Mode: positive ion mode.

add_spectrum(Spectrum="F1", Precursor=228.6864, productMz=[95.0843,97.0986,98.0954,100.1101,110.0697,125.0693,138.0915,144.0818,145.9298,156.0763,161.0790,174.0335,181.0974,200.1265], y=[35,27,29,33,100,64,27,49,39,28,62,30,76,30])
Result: Unknown. Elutes at 5.0 min.

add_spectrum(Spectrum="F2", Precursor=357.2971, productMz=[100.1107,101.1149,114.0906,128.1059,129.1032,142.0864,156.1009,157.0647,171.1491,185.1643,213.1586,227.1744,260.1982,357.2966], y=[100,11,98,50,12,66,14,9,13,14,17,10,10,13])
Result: Small ions: 129.1032 C6H13N2O+, 100.1107 C6H14N+. Elutes at 5.1 min.

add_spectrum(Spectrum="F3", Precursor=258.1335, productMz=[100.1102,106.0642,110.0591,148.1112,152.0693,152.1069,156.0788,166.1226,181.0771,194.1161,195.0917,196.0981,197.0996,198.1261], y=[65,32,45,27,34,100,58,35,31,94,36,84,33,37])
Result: Best ion formula, uncertain: C12H20NO5+. This scan alone may not settle the call. Confidence 0.83. Elutes at 5.1 min.
Assigned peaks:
  100.1102 C6H14N+
  106.0642 C7H8N+
  110.0591 C6H8NO+
  148.1112 C10H14N+
  152.0693 C8H10NO2+
  152.1069 C9H14NO+
  156.0788 C11H10N+
  166.1226 C10H16NO+ (C2H4O4 lost)
  194.1161 C11H16NO2+ (CH2O2 + H2O lost)

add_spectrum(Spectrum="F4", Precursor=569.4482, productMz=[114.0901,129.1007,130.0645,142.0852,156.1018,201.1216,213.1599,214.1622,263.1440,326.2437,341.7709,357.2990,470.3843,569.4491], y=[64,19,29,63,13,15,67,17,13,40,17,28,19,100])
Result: Ranked ion formulas (unconfirmed): C32H61N2O6+ 0.20. Elutes at 5.2 min.

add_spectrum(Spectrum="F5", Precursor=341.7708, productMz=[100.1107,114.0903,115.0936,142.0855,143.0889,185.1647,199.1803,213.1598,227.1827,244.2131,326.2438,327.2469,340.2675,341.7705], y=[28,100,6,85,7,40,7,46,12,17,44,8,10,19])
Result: Small ions: 100.1107 C6H14N+. Elutes at 5.3 min.

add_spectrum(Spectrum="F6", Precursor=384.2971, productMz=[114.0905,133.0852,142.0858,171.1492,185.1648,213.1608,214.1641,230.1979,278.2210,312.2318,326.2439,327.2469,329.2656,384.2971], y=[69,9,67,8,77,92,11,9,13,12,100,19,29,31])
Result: Ranked ion formulas (unconfirmed): C24H38N3O+ 0.21. Elutes at 5.4 min.

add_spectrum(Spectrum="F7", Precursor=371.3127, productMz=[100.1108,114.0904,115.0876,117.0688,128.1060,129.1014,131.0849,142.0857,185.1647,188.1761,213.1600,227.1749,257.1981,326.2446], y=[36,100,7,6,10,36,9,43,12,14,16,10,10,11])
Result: Small ions: 115.0876 C5H11N2O+, 100.1108 C6H14N+. Elutes at 5.5 min.

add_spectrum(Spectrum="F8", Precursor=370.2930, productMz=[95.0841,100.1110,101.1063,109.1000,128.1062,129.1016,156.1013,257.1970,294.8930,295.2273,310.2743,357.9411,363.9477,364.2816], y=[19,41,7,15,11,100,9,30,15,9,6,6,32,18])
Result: Best ion formula, uncertain: C21H40NO4+. This scan alone may not settle the call. Elutes at 5.6 min.

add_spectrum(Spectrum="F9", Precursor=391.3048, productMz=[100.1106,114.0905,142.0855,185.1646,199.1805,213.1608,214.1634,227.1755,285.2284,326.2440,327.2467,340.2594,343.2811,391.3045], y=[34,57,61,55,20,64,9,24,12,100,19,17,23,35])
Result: Small ions: 100.1106 C6H14N+. Ranked ion formulas (unconfirmed): C22H39N4O2+ 0.09. Elutes at 5.6 min.

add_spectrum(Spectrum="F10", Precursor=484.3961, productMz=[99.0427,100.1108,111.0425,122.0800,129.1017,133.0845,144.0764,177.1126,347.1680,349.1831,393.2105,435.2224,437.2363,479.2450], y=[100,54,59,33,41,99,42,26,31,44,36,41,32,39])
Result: Small ions: 122.0800 C4H12NO3+, 100.1108 C6H14N+. Ranked ion formulas (unconfirmed): C28H54NO5+ 0.38. Elutes at 5.7 min.

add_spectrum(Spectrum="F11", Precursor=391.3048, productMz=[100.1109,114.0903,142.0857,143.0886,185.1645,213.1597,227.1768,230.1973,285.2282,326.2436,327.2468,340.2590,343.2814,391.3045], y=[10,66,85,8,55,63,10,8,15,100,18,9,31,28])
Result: Small ions: 100.1109 C6H14N+. Ranked ion formulas (unconfirmed): C22H39N4O2+ 0.14. Elutes at 5.7 min.

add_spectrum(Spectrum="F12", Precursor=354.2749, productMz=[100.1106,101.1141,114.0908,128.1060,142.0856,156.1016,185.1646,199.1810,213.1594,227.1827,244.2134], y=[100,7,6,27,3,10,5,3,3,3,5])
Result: Small ions: 100.1106 C6H14N+. Ranked ion formulas (unconfirmed): C19H36N3O3+ 0.09. Elutes at 5.8 min.

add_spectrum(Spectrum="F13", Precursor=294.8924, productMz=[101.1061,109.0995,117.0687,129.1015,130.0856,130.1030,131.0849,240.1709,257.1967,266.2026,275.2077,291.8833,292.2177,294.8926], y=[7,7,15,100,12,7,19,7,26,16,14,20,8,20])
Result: Unknown. Elutes at 5.9 min.

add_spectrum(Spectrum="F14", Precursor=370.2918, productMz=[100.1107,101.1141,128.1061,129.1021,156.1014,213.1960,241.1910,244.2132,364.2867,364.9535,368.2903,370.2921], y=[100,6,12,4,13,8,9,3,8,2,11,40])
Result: Small ions: 100.1107 C6H14N+. Ranked ion formulas (unconfirmed): C21H40NO4+ 0.48. Elutes at 6.0 min.

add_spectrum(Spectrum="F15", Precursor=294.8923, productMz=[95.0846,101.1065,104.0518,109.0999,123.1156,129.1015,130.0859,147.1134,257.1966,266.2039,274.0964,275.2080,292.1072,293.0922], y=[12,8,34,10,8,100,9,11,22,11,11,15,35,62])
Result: No annotation. Elutes at 6.0 min.

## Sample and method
Sample origin: Photorhabdus or Xenorhabdus
Mass spectrometer: impact
Preparation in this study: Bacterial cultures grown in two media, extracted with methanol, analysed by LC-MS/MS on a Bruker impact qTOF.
Extract: methanol
Material: bacterial culture extract
Method: Bruker impact qTOF LC-MS/MS
Data set: PhotoXeno Thai screen
